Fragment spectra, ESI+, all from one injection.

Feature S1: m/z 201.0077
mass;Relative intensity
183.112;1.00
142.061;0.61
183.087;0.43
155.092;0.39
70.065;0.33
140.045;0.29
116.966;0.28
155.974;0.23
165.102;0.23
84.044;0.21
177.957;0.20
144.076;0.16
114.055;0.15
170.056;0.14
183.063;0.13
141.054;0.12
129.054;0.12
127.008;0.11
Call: Neutral losses: C2H2O3 to 127.008. Retention 2.8 min.

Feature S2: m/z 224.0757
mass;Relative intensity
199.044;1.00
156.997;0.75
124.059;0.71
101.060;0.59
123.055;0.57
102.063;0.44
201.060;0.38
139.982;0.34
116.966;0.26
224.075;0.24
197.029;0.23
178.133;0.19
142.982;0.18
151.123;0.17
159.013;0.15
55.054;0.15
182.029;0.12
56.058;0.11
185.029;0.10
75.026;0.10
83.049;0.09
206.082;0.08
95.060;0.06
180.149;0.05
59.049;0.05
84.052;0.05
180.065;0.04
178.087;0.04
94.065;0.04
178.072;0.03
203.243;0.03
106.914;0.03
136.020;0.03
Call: Neutral losses: C3H6 to 182.029. Low-mass fragments fit 123.055 C6H7N2O+, 95.060 C5H7N2+, 83.049 C5H7O+, 55.054 C4H7+. Retention 2.8 min.

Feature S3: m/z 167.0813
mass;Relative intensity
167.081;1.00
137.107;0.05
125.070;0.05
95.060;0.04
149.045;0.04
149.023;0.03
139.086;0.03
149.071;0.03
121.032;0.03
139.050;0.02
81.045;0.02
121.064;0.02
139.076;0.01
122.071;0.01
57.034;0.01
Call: Neutral losses: H2O to 149.071, CO to 139.086, C2H4 to 139.050, C2H2O to 125.070. Likely formula C8H10N2O2 ([M+H]+, ion C8H11N2O2+). Retention 2.8 min.

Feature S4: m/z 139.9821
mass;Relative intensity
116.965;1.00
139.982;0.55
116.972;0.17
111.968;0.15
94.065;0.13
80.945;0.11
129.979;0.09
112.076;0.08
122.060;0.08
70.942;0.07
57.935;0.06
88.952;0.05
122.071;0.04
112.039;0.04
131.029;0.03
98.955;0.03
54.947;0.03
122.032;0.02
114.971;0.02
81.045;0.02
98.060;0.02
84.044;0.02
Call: Likely inorganic or metal-containing ion. Retention 2.8 min.

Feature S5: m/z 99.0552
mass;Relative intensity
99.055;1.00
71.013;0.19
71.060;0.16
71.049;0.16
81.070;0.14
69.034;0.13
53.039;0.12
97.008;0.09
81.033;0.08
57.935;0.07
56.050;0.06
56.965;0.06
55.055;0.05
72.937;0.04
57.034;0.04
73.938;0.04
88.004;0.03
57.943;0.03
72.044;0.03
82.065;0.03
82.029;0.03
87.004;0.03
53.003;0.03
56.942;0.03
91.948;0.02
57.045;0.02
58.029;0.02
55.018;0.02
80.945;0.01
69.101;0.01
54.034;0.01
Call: Neutral losses: NH3 to 82.029, HCN to 72.044, CO to 71.060, HNCO to 56.050. Peaks explained: 71.060 C3H7N2+, 57.034 C3H5O+, 56.050 C3H6N+. Ion formula C4H7N2O+; adduct and structure open. Retention 2.8 min.

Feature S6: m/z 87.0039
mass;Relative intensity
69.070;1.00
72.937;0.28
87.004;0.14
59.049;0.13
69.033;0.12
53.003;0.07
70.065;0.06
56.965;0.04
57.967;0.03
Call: Unassigned. Retention 2.8 min.

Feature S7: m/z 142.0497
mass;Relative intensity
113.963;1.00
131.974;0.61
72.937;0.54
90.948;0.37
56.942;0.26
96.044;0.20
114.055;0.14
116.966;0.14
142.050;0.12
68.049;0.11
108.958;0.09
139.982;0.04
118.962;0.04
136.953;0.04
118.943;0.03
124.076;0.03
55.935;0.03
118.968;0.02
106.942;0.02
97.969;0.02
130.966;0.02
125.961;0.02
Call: Neutral losses: CO to 114.055, CH2O2 to 96.044, C2H2O3 to 68.049. Ion formula C6H8NO3+; adduct and structure open. Another ion of the same compound would help confirm this. Much of the strong signal is not assigned to this ion. Retention 2.8 min.

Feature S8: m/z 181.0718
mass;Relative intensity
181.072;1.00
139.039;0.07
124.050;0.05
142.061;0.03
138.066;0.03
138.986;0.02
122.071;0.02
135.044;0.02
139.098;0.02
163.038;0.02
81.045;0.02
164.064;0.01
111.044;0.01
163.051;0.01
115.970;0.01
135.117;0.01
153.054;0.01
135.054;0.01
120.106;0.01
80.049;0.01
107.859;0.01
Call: Neutral losses: HNCO to 138.066. Best ion formula, uncertain: C7H9N4O2+. Retention 2.8 min.

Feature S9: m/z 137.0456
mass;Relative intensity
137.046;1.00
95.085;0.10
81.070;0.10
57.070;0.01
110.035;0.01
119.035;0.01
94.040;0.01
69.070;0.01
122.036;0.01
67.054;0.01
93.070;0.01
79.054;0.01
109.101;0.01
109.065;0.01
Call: Neutral losses: H2O to 119.035, HCN to 110.035. Fragments: 119.035 C5H3N4+, 110.035 C4H4N3O+, 94.040 C4H4N3+. Likely formula C5H4N4O ([M+H]+, ion C5H5N4O+). Retention 2.9 min.

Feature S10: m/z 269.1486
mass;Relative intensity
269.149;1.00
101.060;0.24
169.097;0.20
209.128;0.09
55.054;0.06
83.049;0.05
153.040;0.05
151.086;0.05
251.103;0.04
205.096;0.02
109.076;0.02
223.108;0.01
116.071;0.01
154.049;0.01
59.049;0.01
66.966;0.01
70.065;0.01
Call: Neutral losses: C2H4O2 to 209.128. Low-mass fragments fit 169.097 C8H13N2O2+, 151.086 C8H11N2O+, 116.071 C5H10NO2+, 109.076 C6H9N2+, 101.060 C5H9O2+, 83.049 C5H7O+, 55.054 C4H7+. Ranked ion formulas (unconfirmed): C13H21N2O4+ (score 0.70, explains 80%). If right, neutral C13H20N2O4, [M+H]+. Retention 2.9 min.

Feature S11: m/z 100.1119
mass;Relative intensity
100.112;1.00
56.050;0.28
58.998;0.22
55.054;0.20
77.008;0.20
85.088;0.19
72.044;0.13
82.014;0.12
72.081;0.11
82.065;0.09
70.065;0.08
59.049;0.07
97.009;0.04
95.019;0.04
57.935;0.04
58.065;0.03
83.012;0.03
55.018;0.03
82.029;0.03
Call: Neutral losses: C2H4 to 72.081, C3H6 to 58.065, C2H7N to 55.054. Likely formula C6H13N ([M+H]+, ion C6H14N+). Retention 2.9 min.

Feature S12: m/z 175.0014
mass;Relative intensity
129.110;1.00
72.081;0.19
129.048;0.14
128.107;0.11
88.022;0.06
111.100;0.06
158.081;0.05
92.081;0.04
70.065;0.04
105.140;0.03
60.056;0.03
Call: Ion formula C5H4KN4O+; adduct and structure open. Another ion of the same compound would help confirm this. Much of the strong signal is not assigned to this ion. Retention 2.9 min.

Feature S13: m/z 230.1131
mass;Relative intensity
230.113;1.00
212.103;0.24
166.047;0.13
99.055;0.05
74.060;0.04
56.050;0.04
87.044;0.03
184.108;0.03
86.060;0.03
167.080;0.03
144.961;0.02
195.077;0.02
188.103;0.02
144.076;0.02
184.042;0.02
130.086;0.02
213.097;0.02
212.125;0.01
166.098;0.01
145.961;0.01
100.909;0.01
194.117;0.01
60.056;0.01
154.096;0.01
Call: Neutral losses: H2O to 212.103, CH2O2 to 184.108. Best ion formula, uncertain: C9H16N3O4+. Retention 2.9 min.

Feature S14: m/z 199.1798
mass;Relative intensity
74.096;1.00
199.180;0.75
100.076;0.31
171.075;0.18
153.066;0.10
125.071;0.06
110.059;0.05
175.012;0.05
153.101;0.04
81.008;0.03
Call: Likely formula C11H22N2O ([M+H]+, ion C11H23N2O+). Retention 3.0 min.
Ranked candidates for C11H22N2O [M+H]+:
3-cyclohexyl-1,1-diethylurea, CCN(CC)C(=O)NC1CCCCC1: 0.15
none of these: 0.85

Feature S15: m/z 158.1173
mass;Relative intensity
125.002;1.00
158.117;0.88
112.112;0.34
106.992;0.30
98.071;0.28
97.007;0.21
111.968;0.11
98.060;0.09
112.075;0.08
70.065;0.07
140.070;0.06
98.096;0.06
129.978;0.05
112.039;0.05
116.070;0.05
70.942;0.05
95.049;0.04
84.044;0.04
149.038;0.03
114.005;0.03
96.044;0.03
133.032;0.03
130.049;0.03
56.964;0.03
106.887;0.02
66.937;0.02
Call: Neutral losses: CH2O2 to 112.112. Best ion formula, uncertain: C8H16NO2+. This scan alone may not settle the call. Retention 3.0 min.

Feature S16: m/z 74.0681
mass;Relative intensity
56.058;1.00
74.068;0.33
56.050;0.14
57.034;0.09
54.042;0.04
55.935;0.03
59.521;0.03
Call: Neutral losses: H2O to 56.058. Ion formula C4H9O+; adduct and structure open. What was isolated is the M+1 isotope of that ion. Retention 3.0 min.

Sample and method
Organism or sample type: Homo sapiens
This injection: extract: lyophilized; method: LC-MS/MS positive, data-dependent MS2 setting IE2; material: stool; treatment: vegan diet
Project: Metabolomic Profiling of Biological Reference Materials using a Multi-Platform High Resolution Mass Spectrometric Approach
